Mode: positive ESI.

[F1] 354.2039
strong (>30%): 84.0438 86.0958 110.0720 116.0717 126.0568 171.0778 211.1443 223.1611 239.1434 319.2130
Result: Tentative composition C17H28N3O5+. A better scan would help confirm this. Retention 2.9 min.
Peaks: m/z 84.0438 C4H6NO+ | m/z 86.0958 C5H12N+ | m/z 110.0720 C5H8N3+ | m/z 116.0717 C5H10NO2+ | m/z 126.0568 C6H8NO2+ | m/z 171.0778 C7H11N2O3+ | m/z 211.1443 C11H19N2O2+

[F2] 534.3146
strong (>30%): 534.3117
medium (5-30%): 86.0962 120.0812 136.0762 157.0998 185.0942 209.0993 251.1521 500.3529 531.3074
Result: Small ions: 86.0962 C5H12N+. Commonly read as 86.0962 (leucine or isoleucine immonium), though other structures fit. Retention 2.9 min.

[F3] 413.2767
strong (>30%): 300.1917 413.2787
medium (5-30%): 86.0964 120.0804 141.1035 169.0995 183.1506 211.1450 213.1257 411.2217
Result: Likely formula C20H36N4O5 ([M+H]+, ion C20H37N4O5+). Retention 2.9 min.
Peaks: m/z 86.0964 C5H12N+ | m/z 120.0804 C8H10N+ | m/z 141.1035 C7H13N2O+ | m/z 169.0995 C8H13N2O2+ | m/z 183.1506 C10H19N2O+ | m/z 211.1450 C11H19N2O2+ | m/z 213.1257 C10H17N2O3+ | m/z 300.1917 C14H26N3O4+ | m/z 413.2787 C20H37N4O5+ (precursor)

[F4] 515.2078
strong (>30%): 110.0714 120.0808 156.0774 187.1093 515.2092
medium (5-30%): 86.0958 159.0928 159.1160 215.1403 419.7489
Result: Small ions: 86.0958 C5H12N+. Commonly read as 86.0958 (leucine or isoleucine immonium), though other structures fit. Retention 2.9 min.

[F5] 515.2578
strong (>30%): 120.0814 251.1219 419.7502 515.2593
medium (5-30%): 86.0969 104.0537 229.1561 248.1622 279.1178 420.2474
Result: Small ions: 86.0969 C5H12N+. Commonly read as 86.0969 (leucine or isoleucine immonium), though other structures fit. Retention 3.0 min.

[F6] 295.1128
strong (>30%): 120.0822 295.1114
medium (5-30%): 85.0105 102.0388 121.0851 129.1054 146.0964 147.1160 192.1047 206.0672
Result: Tentative composition C14H19N2O3S+. A better scan would help confirm this. Retention 3.0 min.

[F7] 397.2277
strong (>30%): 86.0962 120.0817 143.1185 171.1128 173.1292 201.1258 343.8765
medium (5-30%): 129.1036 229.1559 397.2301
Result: Small ions: 120.0817 C8H10N+, 86.0962 C5H12N+. Commonly read as 120.0817 (phenylalanine immonium), 86.0962 (leucine or isoleucine immonium), though other structures fit. Retention 3.0 min.

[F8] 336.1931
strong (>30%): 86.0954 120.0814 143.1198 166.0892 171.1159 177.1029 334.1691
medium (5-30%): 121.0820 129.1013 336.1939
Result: Tentative composition C17H26N3O4+. Retention 3.0 min.
Ranked candidates for C17H25N3O4 [M+H]+: Gly-Leu-Phe, CC(C)CC(NC(=O)CN)C(=O)NC(Cc1ccccc1)C(=O)O: 0.32 | Leu-Gly-Phe, CC(C)CC(N)C(=O)NCC(=O)NC(Cc1ccccc1)C(=O)O: 0.08 | Gly-Ile-Phe, CCC(C)C(NC(=O)CN)C(=O)NC(Cc1ccccc1)C(=O)O: 0.03 | not listed: 0.57
Peaks: m/z 86.0954 C5H12N+ | m/z 120.0814 C8H10N+ | m/z 129.1013 C6H13N2O+ | m/z 143.1198 C7H15N2O+ | m/z 171.1159 C13H15+ | m/z 177.1029 C10H13N2O+ | m/z 336.1939 C17H26N3O4+ (precursor)

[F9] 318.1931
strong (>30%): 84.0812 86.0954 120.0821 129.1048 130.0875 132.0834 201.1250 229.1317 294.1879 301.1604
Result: Small ions: 86.0954 C5H12N+, 84.0812 C5H10N+. Commonly read as 86.0954 (leucine or isoleucine immonium), 84.0812 (lysine or pipecolate immonium), though other structures fit. Retention 3.0 min.

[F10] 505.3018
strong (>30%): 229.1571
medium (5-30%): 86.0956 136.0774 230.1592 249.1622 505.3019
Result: Tentatively CCC(C)C(NC(=O)C1CCCN1C(=O)C(NC(=O)C(N)Cc1ccc(O)cc1)C(C)CC)C(=O)O or a related isomer (C26H40N4O6, [M+H]+). Retention 3.1 min.
Ranked candidates for C26H40N4O6 [M+H]+: CCC(C)C(NC(=O)C1CCCN1C(=O)C(NC(=O)C(N)Cc1ccc(O)cc1)C(C)CC)C(=O)O: 0.38 | CCC(C)C(NC(=O)C1CCCN1C(=O)C(CC(C)C)NC(=O)C(N)Cc1ccc(O)cc1)C(=O)O (in silico): 0.03 | CCC(C)C(NC(=O)C(N)Cc1ccc(O)cc1)C(=O)N1CCCC1C(=O)NC(CC(C)C)C(=O)O (in silico): 0.03 | not listed: 0.56
Peaks: m/z 86.0956 C5H12N+ | m/z 136.0774 C8H10NO+ | m/z 505.3019 C26H41N4O6+ (precursor)

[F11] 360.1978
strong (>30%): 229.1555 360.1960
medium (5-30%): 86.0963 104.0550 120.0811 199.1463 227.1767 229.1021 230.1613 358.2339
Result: Tentative composition C16H30N3O4S+. Retention 3.1 min.
Ranked candidates for C16H29N3O4S [M+H]+: Met-Pro-Ile, CCC(C)C(NC(=O)C1CCCN1C(=O)C(N)CCSC)C(=O)O: 0.39 | Met-Pro-Leu, CSCCC(N)C(=O)N1CCCC1C(=O)NC(CC(C)C)C(=O)O: 0.04 | not listed: 0.57
Peaks: m/z 86.0963 C5H12N+ | m/z 104.0550 C4H10NS+ | m/z 120.0811 C8H10N+ | m/z 199.1463 C10H19N2O2+ | m/z 227.1767 C12H23N2O2+ | m/z 229.1021 C10H17N2O2S+ | m/z 229.1555 C11H21N2O3+ | m/z 360.1960 C16H30N3O4S+ (precursor)

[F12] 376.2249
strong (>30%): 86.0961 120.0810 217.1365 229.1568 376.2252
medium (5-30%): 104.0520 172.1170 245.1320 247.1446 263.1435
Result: Likely formula C20H29N3O4 ([M+H]+, ion C20H30N3O4+). A better scan would help confirm this. Retention 3.1 min.
Ranked candidates for C20H29N3O4 [M+H]+: Ile-Phe-Pro, CCC(C)C(N)C(=O)NC(Cc1ccccc1)C(=O)N1CCCC1C(=O)O: 0.10 | Leu-Phe-Pro, CC(C)CC(N)C(=O)NC(Cc1ccccc1)C(=O)N1CCCC1C(=O)O: 0.10 | Phe-Leu-Pro, CC(C)CC(NC(=O)C(N)Cc1ccccc1)C(=O)N1CCCC1C(=O)O: 0.07 | Phe-Ile-Pro, CCC(C)C(NC(=O)C(N)Cc1ccccc1)C(=O)N1CCCC1C(=O)O: 0.06 | Phe-Pro-Ile, CCC(C)C(NC(=O)C1CCCN1C(=O)C(N)Cc1ccccc1)C(=O)O: 0.05 | not listed: 0.62
Peaks: m/z 86.0961 C5H12N+ | m/z 120.0810 C8H10N+ | m/z 217.1365 C13H17N2O+ | m/z 229.1568 C11H21N2O3+ | m/z 247.1446 C14H19N2O2+ | m/z 263.1435 C19H19O+ | m/z 376.2252 C20H30N3O4+ (precursor)

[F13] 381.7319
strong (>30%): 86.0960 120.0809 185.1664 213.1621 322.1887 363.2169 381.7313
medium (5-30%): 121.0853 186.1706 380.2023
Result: Small ions: 86.0960 C5H12N+. Commonly read as 86.0960 (leucine or isoleucine immonium), though other structures fit. Retention 3.1 min.

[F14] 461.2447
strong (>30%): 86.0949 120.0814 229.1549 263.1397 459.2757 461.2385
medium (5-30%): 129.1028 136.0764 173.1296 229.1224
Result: Likely formula C20H36N4O6S ([M+H]+, ion C20H37N4O6S+). A better scan would help confirm this. Retention 3.1 min.
Ranked candidates for C20H36N4O6S [M+H]+: CCC(C)C(NC(=O)C1CCCN1C(=O)C(CCSC)NC(=O)C(N)C(C)O)C(=O)O (in silico): 0.11 | CSCCC(NC(=O)C(N)C(C)O)C(=O)N1CCCC1C(=O)NC(CC(C)C)C(=O)O (in silico): 0.05 | not listed: 0.84
Peaks: m/z 86.0949 C5H12N+ | m/z 120.0814 C8H10N+ | m/z 129.1028 C6H13N2O+ | m/z 136.0764 C8H10NO+ | m/z 173.1296 C8H17N2O2+ | m/z 229.1224 C15H17O2+ | m/z 229.1549 C11H21N2O3+ | m/z 263.1397 C14H19N2O3+

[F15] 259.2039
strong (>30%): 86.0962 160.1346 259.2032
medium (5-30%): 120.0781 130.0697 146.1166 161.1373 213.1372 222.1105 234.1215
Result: Likely formula C13H26N2O3 ([M+H]+, ion C13H27N2O3+). A better scan would help confirm this. Retention 3.2 min.
Peaks: m/z 86.0962 C5H12N+ | m/z 146.1166 C7H16NO2+ | m/z 160.1346 C8H18NO2+ loss of C5H9NO | m/z 259.2032 C13H27N2O3+ (precursor)

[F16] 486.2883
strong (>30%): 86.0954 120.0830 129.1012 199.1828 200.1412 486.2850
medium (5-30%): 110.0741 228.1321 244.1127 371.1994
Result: Small ions: 86.0954 C5H12N+. Commonly read as 86.0954 (leucine or isoleucine immonium), though other structures fit. Retention 3.2 min.

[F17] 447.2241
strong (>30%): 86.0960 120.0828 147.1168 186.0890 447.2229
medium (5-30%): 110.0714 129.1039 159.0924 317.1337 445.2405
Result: Tentative formulas, best first: C26H31N4OS+ (78% of fragment height). Small ions: 86.0960 C5H12N+. Commonly read as 86.0960 (leucine or isoleucine immonium), though other structures fit. Retention 3.2 min.

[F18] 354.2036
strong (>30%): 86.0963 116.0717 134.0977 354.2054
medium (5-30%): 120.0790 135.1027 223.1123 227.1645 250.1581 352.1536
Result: Tentative formulas, best first: C17H28N3O5+ (69% of fragment height); C22H28NO3+ (69% of fragment height). Small ions: 116.0717 C5H10NO2+, 86.0963 C5H12N+. Commonly read as 86.0963 (leucine or isoleucine immonium), though other structures fit. Retention 3.2 min.

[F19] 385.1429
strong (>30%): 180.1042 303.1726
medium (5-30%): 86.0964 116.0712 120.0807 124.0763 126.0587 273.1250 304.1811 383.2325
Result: Small ions: 116.0712 C5H10NO2+, 86.0964 C5H12N+. Retention 3.3 min.

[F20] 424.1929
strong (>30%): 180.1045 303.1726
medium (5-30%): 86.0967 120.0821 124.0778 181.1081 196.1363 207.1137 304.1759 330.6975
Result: Small ions: 124.0778 C7H10NO+, 86.0967 C5H12N+. Commonly read as 86.0967 (leucine or isoleucine immonium), though other structures fit. Retention 3.3 min.

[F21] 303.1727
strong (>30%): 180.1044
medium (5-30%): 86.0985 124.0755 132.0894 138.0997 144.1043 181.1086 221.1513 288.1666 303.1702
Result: Likely formula C17H22N2O3 ([M+H]+, ion C17H23N2O3+). A better scan would help confirm this. Retention 3.3 min.
Peaks: m/z 86.0985 C5H12N+ | m/z 124.0755 C7H10NO+ | m/z 144.1043 C7H14NO2+ | m/z 180.1044 C10H14NO2+ | m/z 303.1702 C17H23N2O3+ (precursor)

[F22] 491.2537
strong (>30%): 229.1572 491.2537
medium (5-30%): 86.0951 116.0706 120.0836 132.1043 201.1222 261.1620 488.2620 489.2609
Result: Likely formula C24H34N4O7 ([M+H]+, ion C24H35N4O7+). A better scan would help confirm this. Retention 3.3 min.
Ranked candidates for C24H34N4O7 [M+H]+: CCC(C)C(NC(=O)C1CCCN1C(=O)C(Cc1ccccc1)NC(=O)C(N)CC(=O)O)C(=O)O (in silico): 0.10 | CC(C)CC(NC(=O)C1CCCN1C(=O)C(Cc1ccccc1)NC(=O)C(N)CC(=O)O)C(=O)O (in silico): 0.03 | not listed: 0.87
Peaks: m/z 86.0951 C5H12N+ | m/z 116.0706 C5H10NO2+ | m/z 132.1043 C6H14NO2+ | m/z 201.1222 C9H17N2O3+ | m/z 491.2537 C24H35N4O7+ (precursor)

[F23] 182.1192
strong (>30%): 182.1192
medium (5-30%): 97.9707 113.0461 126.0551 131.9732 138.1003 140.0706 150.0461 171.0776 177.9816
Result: The ion is C10H16NO2+. A better scan would help confirm this. Retention 3.3 min.

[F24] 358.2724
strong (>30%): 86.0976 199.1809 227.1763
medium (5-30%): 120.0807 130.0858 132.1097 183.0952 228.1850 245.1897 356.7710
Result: Tentative composition C18H36N3O4+. Retention 3.3 min.
Ranked candidates for C18H35N3O4 [M+H]+: Ile-Ile-Ile, CCC(C)C(N)C(=O)NC(C(=O)NC(C(=O)O)C(C)CC)C(C)CC: 0.15 | Leu-leu-leu, CC(C)CC(N)C(=O)NC(CC(C)C)C(=O)NC(CC(C)C)C(=O)O: 0.14 | Leu-Leu-Ile, CCC(C)C(NC(=O)C(CC(C)C)NC(=O)C(N)CC(C)C)C(=O)O: 0.04 | Ile-Ile-Leu, CCC(C)C(N)C(=O)NC(C(=O)NC(CC(C)C)C(=O)O)C(C)CC: 0.04 | Leu-Ile-Ile, CCC(C)C(NC(=O)C(NC(=O)C(N)CC(C)C)C(C)CC)C(=O)O: 0.04 | not listed: 0.59
Peaks: m/z 86.0976 C5H12N+ | m/z 120.0807 C8H10N+ | m/z 130.0858 C6H12NO2+ | m/z 199.1809 C11H23N2O+ | m/z 227.1763 C12H23N2O2+

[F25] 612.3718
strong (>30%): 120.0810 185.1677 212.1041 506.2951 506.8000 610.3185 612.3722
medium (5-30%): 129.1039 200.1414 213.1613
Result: Likely formula C28H49N7O8 ([M+H]+, ion C28H50N7O8+). A better scan would help confirm this. Retention 3.3 min.
Peaks: m/z 120.0810 C8H10N+ | m/z 129.1039 C6H13N2O+ | m/z 185.1677 C10H21N2O+ | m/z 200.1414 C9H18N3O2+ | m/z 212.1041 C9H14N3O3+ | m/z 213.1613 C11H21N2O2+ | m/z 612.3722 C28H50N7O8+ (precursor)

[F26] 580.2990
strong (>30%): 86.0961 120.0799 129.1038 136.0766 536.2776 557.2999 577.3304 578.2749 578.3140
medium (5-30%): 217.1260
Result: Small ions: 86.0961 C5H12N+. Commonly read as 86.0961 (leucine or isoleucine immonium), though other structures fit. Retention 3.4 min.

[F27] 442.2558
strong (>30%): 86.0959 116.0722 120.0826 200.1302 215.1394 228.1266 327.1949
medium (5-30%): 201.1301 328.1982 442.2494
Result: Tentatively COC(=O)CCC(=O)NC(CC(C)C)C(=O)NC(C(=O)N1CCCC1C(=O)O)C(C)C or a related isomer (C21H35N3O7, [M+H]+). Retention 3.4 min.
Ranked candidates for C21H35N3O7 [M+H]+: COC(=O)CCC(=O)NC(CC(C)C)C(=O)NC(C(=O)N1CCCC1C(=O)O)C(C)C: 0.11 | CC(C)CC(NC(=O)CCCC(=O)O)C(=O)NC(C(=O)N1CCCC1C(=O)O)C(C)C (in silico): 0.03 | not listed: 0.86
Peaks: m/z 86.0959 C5H12N+ | m/z 116.0722 C5H10NO2+ | m/z 120.0826 C8H10N+ | m/z 200.1302 C10H18NO3+ | m/z 201.1301 C14H17O+ | m/z 215.1394 C10H19N2O3+ | m/z 327.1949 C16H27N2O5+

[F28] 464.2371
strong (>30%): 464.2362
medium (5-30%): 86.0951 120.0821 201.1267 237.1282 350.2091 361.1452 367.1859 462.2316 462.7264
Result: Tentatively COC(=O)CCC(=O)NC(CC(C)C)C(=O)NC(C(=O)N1CCCC1C(=O)O)C(C)C or a related isomer (C21H35N3O7, [M+Na]+). This ion alone may not settle the call. Retention 3.4 min.
Peaks: m/z 86.0951 C5H12N+ | m/z 120.0821 C8H10N+ | m/z 464.2362 C21H35N3NaO7+ (precursor)

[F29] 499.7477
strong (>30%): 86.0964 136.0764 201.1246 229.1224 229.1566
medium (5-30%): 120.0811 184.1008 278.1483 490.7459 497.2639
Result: Small ions: 86.0964 C5H12N+. Commonly read as 86.0964 (leucine or isoleucine immonium), though other structures fit. Retention 3.4 min.

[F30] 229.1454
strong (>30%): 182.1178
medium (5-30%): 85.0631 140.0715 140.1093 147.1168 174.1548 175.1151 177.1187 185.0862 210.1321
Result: Tentative composition C12H21O4+. A better scan would help confirm this. Much of the strong signal is not assigned to this ion. Retention 3.4 min.

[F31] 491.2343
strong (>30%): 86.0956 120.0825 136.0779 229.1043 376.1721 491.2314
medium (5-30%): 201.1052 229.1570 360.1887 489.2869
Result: Likely formula C24H34N4O5S ([M+H]+, ion C24H35N4O5S+). Retention 3.4 min.
Ranked candidates for C24H34N4O5S [M+H]+: CSCCC(N)C(=O)N1CCCC1C(=O)NC(Cc1ccccc1)C(=O)N1CCCC1C(=O)O (in silico): 0.16 | CSCCC(NC(=O)C1CCCN1)C(=O)NC(Cc1ccccc1)C(=O)N1CCCC1C(=O)O (in silico): 0.03 | not listed: 0.81
Peaks: m/z 86.0956 C5H12N+ | m/z 120.0825 C8H10N+ | m/z 376.1721 C19H26N3O3S+ | m/z 491.2314 C24H35N4O5S+ (precursor)

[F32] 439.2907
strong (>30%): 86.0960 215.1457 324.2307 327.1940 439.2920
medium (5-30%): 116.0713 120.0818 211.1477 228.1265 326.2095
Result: Likely formula C22H38N4O5 ([M+H]+, ion C22H39N4O5+). Class: Polypeptides. A better scan would help confirm this. Retention 3.5 min.
Ranked candidates for C22H38N4O5 [M+H]+: CCC(C)C(N)C(=O)N1CCCC1C(=O)NC(CC(C)C)C(=O)N1CCCC1C(=O)O (in silico): 0.04 | CC(C)CC(N)C(=O)N1CCCC1C(=O)NC(CC(C)C)C(=O)N1CCCC1C(=O)O (in silico): 0.04 | CCC(C)C(NC(=O)C1CCCN1C(=O)C(N)CC(C)C)C(=O)N1CCCC1C(=O)O (in silico): 0.03 | not listed: 0.89
Peaks: m/z 86.0960 C5H12N+ | m/z 116.0713 C5H10NO2+ | m/z 120.0818 C8H10N+ | m/z 211.1477 C16H19+ | m/z 215.1457 C15H19O+ | m/z 324.2307 C17H30N3O3+ | m/z 439.2920 C22H39N4O5+ (precursor)

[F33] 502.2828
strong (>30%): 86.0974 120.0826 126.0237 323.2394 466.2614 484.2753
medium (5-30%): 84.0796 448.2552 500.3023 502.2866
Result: Tentative composition C25H44NO7S+. A better scan would help confirm this. Retention 3.5 min.
Ranked candidates for C25H43NO7S [M+H]+: CC(CC(=O)NCCS(=O)(=O)O)C1CCC2C3C(O)CC4CC(O)CCC4(C)C3CC(O)C12C: 0.16 | CC12CCC(O)CC1CC(O)C1C2CC(O)C2(C)C(CCCC(=O)NCCS(=O)(=O)O)CCC12: 0.05 | not listed: 0.79
Peaks: m/z 84.0796 C5H10N+ | m/z 86.0974 C5H12N+ | m/z 120.0826 C8H10N+ | m/z 126.0237 C2H8NO3S+ | m/z 448.2552 C25H38NO4S+ loss of 3 H2O | m/z 466.2614 C25H40NO5S+ loss of 2 H2O | m/z 484.2753 C25H42NO6S+ loss of H2O | m/z 502.2866 C25H44NO7S+ (precursor)

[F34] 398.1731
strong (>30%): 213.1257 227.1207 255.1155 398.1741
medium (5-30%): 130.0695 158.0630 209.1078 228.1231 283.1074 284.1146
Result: Likely formula C21H23N3O5 ([M+H]+, ion C21H24N3O5+). Retention 3.5 min.
Ranked candidates for C21H23N3O5 [M+H]+: O=C(Cc1c[nH]c2ccccc12)C(=O)N1CCCC1C(=O)N1CCCC1C(=O)O (in silico): 0.21 | not listed: 0.79
Peaks: m/z 209.1078 C14H13N2+ | m/z 213.1257 C10H17N2O3+ | m/z 227.1207 C14H15N2O+ | m/z 283.1074 C16H15N2O3+ | m/z 398.1741 C21H24N3O5+ (precursor)

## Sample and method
Species: Mus musculus
MS platform: maXis
This injection: treatment: high-fat diet; extract: ethanol-water (9:1); material: feces; strain: C57Bl/6; method: reverse phase C18, ESI positive, maXis Impact HD; time: 11 months; health: obese, CD8KO; genotype: Cd8a knockout; antibiotics: none
Data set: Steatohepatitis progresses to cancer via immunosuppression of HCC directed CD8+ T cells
